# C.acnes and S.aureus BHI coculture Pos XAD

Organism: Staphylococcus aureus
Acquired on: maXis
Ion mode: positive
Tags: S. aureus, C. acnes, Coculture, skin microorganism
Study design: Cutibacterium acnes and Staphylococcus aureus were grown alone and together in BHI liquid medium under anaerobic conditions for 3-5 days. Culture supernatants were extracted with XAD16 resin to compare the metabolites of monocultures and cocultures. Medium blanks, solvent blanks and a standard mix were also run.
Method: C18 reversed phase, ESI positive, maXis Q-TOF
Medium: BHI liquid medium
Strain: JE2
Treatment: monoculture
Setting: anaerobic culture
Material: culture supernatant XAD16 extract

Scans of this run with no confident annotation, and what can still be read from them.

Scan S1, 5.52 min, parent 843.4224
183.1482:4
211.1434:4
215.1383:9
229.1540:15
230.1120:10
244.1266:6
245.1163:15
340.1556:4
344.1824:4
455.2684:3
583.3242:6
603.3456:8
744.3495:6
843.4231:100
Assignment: C38H60N8NaO12+; most likely C38H60N8O12 as [M+Na]+. No structure assigned. This ion alone may not settle the call. Confidence 0.79.
Annotated peaks: 183.1482: C10H19N2O+ | 211.1434: C11H19N2O2+ | 215.1383: C10H19N2O3+ | 229.1540: C11H21N2O3+ | 245.1163: C15H17O3+ | 744.3495: C33H51N7NaO11+ | 843.4231: C38H60N8NaO12+ (precursor)

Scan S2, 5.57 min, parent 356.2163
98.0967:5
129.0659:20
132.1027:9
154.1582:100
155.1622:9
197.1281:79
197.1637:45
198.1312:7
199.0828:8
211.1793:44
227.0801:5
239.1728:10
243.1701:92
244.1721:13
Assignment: Tentative composition C17H30N3O5+. Confidence 0.66.
Annotated peaks: 98.0967: C6H12N+ | 129.0659: C5H9N2O2+ | 132.1027: C6H14NO2+ | 154.1582: C10H20N+ | 197.1281: C10H17N2O2+ | 197.1637: C11H21N2O+ | 211.1793: C12H23N2O+ | 243.1701: C12H23N2O3+

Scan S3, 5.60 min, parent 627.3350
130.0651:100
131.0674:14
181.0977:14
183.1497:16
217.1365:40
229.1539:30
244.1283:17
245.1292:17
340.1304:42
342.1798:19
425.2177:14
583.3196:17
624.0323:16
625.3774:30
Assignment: Low-mass fragments fit 130.0651 C9H8N+. Commonly read as 130.0651 (indole methylene), though other structures fit.

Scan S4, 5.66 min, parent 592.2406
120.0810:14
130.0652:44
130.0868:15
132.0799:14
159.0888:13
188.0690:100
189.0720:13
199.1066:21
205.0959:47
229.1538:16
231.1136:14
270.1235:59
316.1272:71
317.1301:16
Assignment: Tentative composition C30H34N5O8+. Confidence 0.57.
Possible structures (probability): O=C(O)CCC(NC(=O)C(Cc1c[nH]c2ccccc12)NC(=O)C1CCC(=O)N1)C(=O)NC(Cc1ccccc1)C(=O)O as [M+H]+ (in silico) (6%) | NC(CCC(=O)O)C(=O)NC(Cc1c[nH]c2ccccc12)C(=O)NC(CCC(=O)O)C(=O)NC(Cc1ccccc1)C(=O)O as [M+H-H2O]+ (in silico) (4%) | not listed (90%)
Annotated peaks: 120.0810: C8H10N+ | 130.0652: C9H8N+ | 130.0868: C6H12NO2+ | 132.0799: C9H10N+ | 188.0690: C9H8N4O+• | 199.1066: C9H15N2O3+ | 205.0959: C11H13N2O2+ | 229.1538: C11H21N2O3+ | 231.1136: C13H15N2O2+ | 270.1235: C15H16N3O2+ | 316.1272: C16H18N3O4+

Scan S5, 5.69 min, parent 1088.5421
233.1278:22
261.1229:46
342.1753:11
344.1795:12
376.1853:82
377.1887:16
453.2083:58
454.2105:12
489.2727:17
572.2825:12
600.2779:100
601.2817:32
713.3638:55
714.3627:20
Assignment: Tentative composition C53H74N11O14+. Confidence 0.52.
Annotated peaks: 233.1278: C13H17N2O2+ | 261.1229: C14H17N2O3+

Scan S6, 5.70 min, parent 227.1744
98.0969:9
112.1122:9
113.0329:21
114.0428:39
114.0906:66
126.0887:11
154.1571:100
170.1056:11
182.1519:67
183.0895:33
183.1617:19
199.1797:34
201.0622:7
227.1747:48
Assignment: Tentative composition C12H23N2O2+. This spectrum alone may not be enough to confirm it. Some main peaks are unassigned, so the spectrum may be mixed.

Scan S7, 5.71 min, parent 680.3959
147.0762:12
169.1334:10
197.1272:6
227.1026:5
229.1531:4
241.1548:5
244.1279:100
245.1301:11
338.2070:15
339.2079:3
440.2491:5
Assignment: C32H54N7O9+; most likely C32H53N7O9 as [M+H]+. No structure assigned. Confidence 0.83.
Annotated peaks: 147.0762: C5H11N2O3+ | 169.1334: C9H17N2O+ | 197.1272: C10H17N2O2+ | 241.1548: C12H21N2O3+ | 244.1279: C10H18N3O4+ | 440.2491: C20H34N5O6+

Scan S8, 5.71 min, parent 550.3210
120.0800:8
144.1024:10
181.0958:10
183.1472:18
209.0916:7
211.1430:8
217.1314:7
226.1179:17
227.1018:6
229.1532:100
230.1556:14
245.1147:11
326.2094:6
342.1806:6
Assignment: Low-mass fragments fit 144.1024 C7H14NO2+, 120.0800 C8H10N+.
